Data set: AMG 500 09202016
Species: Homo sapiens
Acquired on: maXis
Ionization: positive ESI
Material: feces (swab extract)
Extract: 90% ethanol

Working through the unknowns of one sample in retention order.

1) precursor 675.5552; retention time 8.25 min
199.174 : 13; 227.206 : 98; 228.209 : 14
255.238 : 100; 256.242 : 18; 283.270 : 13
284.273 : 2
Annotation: Tentative composition C42H75O6+. A better scan would help confirm this. Much of the strong signal is not assigned to this ion.

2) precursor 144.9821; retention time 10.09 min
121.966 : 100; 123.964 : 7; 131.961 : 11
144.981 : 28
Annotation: Reads as inorganic or metal-containing ion.

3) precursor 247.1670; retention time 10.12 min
107.063 : 2; 124.086 : 100 C6H10N3+ loss of C6H9N3; 125.091 : 8
148.085 : 12; 165.110 : 3; 206.137 : 3
230.139 : 3; 247.165 : 11 C12H19N6+ precursor
Annotation: Ion formula C12H19N6+; adduct and structure open. A better scan would help confirm this.
